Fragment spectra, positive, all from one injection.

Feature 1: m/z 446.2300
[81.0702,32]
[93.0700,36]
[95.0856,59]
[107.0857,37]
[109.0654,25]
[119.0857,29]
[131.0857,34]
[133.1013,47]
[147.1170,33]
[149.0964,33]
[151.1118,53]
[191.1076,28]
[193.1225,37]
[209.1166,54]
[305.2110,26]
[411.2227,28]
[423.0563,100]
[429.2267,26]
Ion formula C21H37NO7P+; adduct and structure open. Likely class: Glycerophospholipids. This scan alone may not settle the call. RT = 8.6 min.
Peak assignments: 429.2267 = C21H36NO6P+• | 305.2110 = C19H29O3+ | 209.1166 = C12H17O3+ | 193.1225 = C12H17O2+ | 191.1076 = C12H15O2+ | 151.1118 = C10H15O+ | 147.1170 = C11H15+ | 119.0857 = C9H11+ | 109.0654 = C7H9O+ | 107.0857 = C8H11+ | 95.0856 = C7H11+ | 93.0700 = C7H9+ | 81.0702 = C6H9+

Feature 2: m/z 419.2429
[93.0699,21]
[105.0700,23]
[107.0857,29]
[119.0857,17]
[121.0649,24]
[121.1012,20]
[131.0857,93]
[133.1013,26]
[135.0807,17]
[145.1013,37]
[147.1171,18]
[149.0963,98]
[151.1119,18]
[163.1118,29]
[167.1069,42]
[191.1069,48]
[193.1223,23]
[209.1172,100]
Likely formula C24H34O6 ([M+H]+, ion C24H35O6+). RT = 8.6 min.
Peak assignments: 209.1172 = C12H17O3+ | 193.1223 = C12H17O2+ | 191.1069 = C12H15O2+ | 167.1069 = C10H15O2+ | 163.1118 = C11H15O+ | 151.1119 = C10H15O+ | 147.1171 = C11H15+ | 135.0807 = C9H11O+ | 121.0649 = C8H9O+ | 119.0857 = C9H11+ | 107.0857 = C8H11+ | 105.0700 = C8H9+ | 93.0699 = C7H9+

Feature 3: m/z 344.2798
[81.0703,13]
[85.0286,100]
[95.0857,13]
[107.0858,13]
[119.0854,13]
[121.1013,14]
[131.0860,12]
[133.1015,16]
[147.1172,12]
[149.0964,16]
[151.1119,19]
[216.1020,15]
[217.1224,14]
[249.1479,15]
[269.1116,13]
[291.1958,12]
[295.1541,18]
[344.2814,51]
Best ion formula, uncertain: C19H38NO4+. RT = 8.9 min.
Peak assignments: 344.2814 = C19H38NO4+ (precursor) | 151.1119 = C10H15O+ | 147.1172 = C11H15+ | 119.0854 = C9H11+ | 107.0858 = C8H11+ | 95.0857 = C7H11+ | 85.0286 = C4H5O2+ | 81.0703 = C6H9+

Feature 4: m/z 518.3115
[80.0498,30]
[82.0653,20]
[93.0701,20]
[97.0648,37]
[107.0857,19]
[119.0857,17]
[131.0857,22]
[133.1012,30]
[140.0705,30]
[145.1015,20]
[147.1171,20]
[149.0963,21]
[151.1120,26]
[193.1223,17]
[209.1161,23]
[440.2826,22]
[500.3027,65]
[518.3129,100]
Ion formula C29H44NO7+; adduct and structure open. RT = 8.9 min.
Peak assignments: 518.3129 = C29H44NO7+ (precursor) | 193.1223 = C12H17O2+ | 151.1120 = C10H15O+ | 147.1171 = C11H15+ | 140.0705 = C7H10NO2+ | 119.0857 = C9H11+ | 107.0857 = C8H11+ | 97.0648 = C6H9O+ | 93.0701 = C7H9+ | 82.0653 = C5H8N+ | 80.0498 = C5H6N+

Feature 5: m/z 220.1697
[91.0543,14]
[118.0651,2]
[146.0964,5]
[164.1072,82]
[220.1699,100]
Likely formula C14H21NO ([M+H]+, ion C14H22NO+). RT = 9.1 min.
Peak assignments: 220.1699 = C14H22NO+ (precursor) | 164.1072 = C10H14NO+ loss of C4H8 | 146.0964 = C10H12N+ loss of C4H10O | 91.0543 = C7H7+

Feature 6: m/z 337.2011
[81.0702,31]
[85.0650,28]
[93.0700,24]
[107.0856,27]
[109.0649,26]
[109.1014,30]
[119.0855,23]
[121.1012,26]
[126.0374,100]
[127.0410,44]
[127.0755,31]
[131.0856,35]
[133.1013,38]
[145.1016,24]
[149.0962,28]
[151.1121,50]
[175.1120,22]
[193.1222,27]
Best ion formula, uncertain: C19H29O5+. RT = 9.3 min.
Peak assignments: 193.1222 = C12H17O2+ | 175.1120 = C12H15O+ | 151.1121 = C10H15O+ | 127.0755 = C7H11O2+ | 119.0855 = C9H11+ | 109.1014 = C8H13+ | 109.0649 = C7H9O+ | 107.0856 = C8H11+ | 93.0700 = C7H9+ | 85.0650 = C5H9O+ | 81.0702 = C6H9+

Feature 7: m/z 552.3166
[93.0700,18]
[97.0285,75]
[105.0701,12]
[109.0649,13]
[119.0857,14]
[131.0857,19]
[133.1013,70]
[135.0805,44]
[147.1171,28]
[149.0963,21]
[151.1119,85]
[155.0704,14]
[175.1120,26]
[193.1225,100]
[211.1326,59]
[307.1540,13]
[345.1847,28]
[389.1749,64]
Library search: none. Ranked ion formulas (unconfirmed): C29H46NO9+ 0.70. Under C29H46NO9+: fragment formulas: 307.1540 C17H23O5+, 211.1326 C12H19O3+, 193.1225 C12H17O2+, 175.1120 C12H15O+, 155.0704 C8H11O3+, 151.1119 C10H15O+, 147.1171 C11H15+, 135.0805 C9H11O+, 119.0857 C9H11+, 109.0649 C7H9O+, 105.0701 C8H9+, 97.0285 C5H5O2+, 93.0700 C7H9+. RT = 9.7 min

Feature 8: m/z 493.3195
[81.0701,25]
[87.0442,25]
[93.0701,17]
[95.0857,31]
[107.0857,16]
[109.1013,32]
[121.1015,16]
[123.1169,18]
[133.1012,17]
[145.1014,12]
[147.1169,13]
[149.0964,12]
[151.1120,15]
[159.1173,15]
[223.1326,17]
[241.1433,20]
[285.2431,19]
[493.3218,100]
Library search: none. Ranked ion formulas (unconfirmed): C25H49O7S+ 0.83. Top candidate: [M+H]+ of C25H48O7S. Under C25H49O7S+: fragments: 285.2431 C17H33O3+, 241.1433 C13H21O4+, 223.1326 C13H19O3+, 159.1173 C12H15+, 151.1120 C10H15O+, 147.1169 C11H15+, 123.1169 C9H15+, 109.1013 C8H13+, 107.0857 C8H11+, 95.0857 C7H11+, 93.0701 C7H9+, 87.0442 C4H7O2+, 81.0701 C6H9+. RT = 9.8 min

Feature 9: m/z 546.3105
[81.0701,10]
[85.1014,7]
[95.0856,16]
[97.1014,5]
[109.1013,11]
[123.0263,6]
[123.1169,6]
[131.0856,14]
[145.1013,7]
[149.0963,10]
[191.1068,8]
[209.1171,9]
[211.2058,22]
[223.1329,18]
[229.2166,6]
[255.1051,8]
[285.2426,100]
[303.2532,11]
Likely formula C27H44O8S ([M+NH4]+, ion C27H48NO8S+). This scan alone may not settle the call. RT = 9.9 min.
Peak assignments: 303.2532 = C17H35O4+ | 285.2426 = C17H33O3+ | 255.1051 = C13H19O3S+ | 229.2166 = C14H29O2+ | 223.1329 = C13H19O3+ | 211.2058 = C14H27O+ | 209.1171 = C12H17O3+ | 191.1068 = C12H15O2+ | 123.1169 = C9H15+ | 123.0263 = C7H7S+ | 109.1013 = C8H13+ | 97.1014 = C7H13+ | 95.0856 = C7H11+ | 85.1014 = C6H13+ | 81.0701 = C6H9+

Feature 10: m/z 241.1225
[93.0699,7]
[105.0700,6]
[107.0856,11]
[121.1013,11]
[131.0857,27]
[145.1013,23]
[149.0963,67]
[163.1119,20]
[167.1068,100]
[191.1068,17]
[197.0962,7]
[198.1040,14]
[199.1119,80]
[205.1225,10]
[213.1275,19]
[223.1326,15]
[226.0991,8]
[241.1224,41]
Ion formula C16H17O2+; adduct and structure open. RT = 10.0 min.
Peak assignments: 241.1224 = C16H17O2+ (precursor) | 213.1275 = C15H17O+ loss of CO | 199.1119 = C14H15O+ loss of C2H2O | 198.1040 = C14H14O+• | 197.0962 = C14H13O+ loss of C2H4O | 191.1068 = C12H15O2+ loss of C4H2 | 107.0856 = C8H11+ | 105.0700 = C8H9+ | 93.0699 = C7H9+

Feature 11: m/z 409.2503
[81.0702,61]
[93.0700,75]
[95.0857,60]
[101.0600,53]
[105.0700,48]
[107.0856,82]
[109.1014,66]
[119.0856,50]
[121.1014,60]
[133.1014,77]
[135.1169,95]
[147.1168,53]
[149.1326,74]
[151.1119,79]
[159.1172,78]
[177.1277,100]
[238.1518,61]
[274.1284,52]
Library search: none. Ranked ion formulas (unconfirmed): C23H38O4P+ 0.20. By mass alone: 159.1172 C12H15+, 151.1119 C10H15O+, 149.1326 C11H17+, 147.1168 C11H15+, 135.1169 C10H15+, 119.0856 C9H11+, 109.1014 C8H13+, 107.0856 C8H11+, 105.0700 C8H9+, 101.0600 C5H9O2+, 95.0857 C7H11+, 93.0700 C7H9+, 81.0702 C6H9+. RT = 10.4 min

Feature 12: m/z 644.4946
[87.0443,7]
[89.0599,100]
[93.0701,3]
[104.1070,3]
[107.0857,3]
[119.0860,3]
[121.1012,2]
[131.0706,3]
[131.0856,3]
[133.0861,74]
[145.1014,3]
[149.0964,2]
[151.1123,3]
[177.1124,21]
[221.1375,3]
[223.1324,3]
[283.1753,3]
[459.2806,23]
Likely formula C32H66O11 ([M+NH4]+, ion C32H70NO11+). Likely class: Organooxygen compounds. RT = 10.4 min.
Peak assignments: 459.2806 = C20H43O11+ | 177.1124 = C8H17O4+ | 89.0599 = C4H9O2+ | 87.0443 = C4H7O2+
Ranked candidates for C32H66O11 [M+NH4]+: CCCCCCCCCCCCOCCOCCOCCOCCOCCOCCOCCOCCOCCOCCO, p=0.37 | CC(C)CC(C)CC(CC(C)C)OCCOCCOCCOCCOCCOCCOCCOCCOCCOCCO, p=0.06 | CCCCCCCCCCC(C)OCCOCCOCCOCCOCCOCCOCCOCCOCCOCCO (in silico), p=0.04 | none of these, p=0.53

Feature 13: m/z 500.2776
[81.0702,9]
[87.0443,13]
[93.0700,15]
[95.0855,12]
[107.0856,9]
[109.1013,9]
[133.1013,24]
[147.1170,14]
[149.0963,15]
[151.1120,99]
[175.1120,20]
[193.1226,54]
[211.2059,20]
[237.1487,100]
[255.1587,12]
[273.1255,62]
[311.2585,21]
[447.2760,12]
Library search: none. Ranked ion formulas (unconfirmed): C25H43NO7P+ 0.66. Top candidate: [M+H]+ of C25H42NO7P. Under C25H43NO7P+: assigned ions: 311.2585 C19H35O3+, 273.1255 C13H22O4P+, 255.1587 C14H23O4+, 237.1487 C14H21O3+, 211.2059 C14H27O+, 193.1226 C12H17O2+, 175.1120 C12H15O+, 151.1120 C10H15O+, 147.1170 C11H15+, 109.1013 C8H13+, 107.0856 C8H11+, 95.0855 C7H11+, 93.0700 C7H9+, 87.0443 C4H7O2+, 81.0702 C6H9+. RT = 10.5 min

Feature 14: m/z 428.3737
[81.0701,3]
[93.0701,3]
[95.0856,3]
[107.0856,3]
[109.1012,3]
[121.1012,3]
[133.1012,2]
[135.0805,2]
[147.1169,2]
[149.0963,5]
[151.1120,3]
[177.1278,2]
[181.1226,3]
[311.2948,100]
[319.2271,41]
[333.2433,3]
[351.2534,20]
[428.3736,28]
Best ion formula, uncertain: C25H50NO4+. RT = 10.5 min.
Peak assignments: 428.3736 = C25H50NO4+ (precursor) | 311.2948 = C20H39O2+

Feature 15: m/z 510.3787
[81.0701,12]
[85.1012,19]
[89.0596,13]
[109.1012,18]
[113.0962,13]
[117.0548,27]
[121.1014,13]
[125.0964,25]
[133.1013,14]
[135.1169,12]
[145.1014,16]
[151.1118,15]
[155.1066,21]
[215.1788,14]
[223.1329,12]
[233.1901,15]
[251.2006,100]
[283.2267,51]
Likely formula C29H48O6 ([M+NH4]+, ion C29H52NO6+). RT = 11.0 min.
Peak assignments: 283.2267 = C17H31O3+ | 251.2006 = C16H27O2+ | 233.1901 = C16H25O+ | 223.1329 = C13H19O3+ | 215.1788 = C16H23+ | 155.1066 = C9H15O2+ | 151.1118 = C10H15O+ | 135.1169 = C10H15+ | 125.0964 = C8H13O+ | 117.0548 = C5H9O3+ | 113.0962 = C7H13O+ | 109.1012 = C8H13+ | 85.1012 = C6H13+ | 81.0701 = C6H9+

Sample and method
Source given for the study: Ocean Environmental Samples
Instrument: Q Exactive
Sample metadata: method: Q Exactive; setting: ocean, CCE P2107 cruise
Study: 220420 CCEP2107JA EnvMetabOrbi
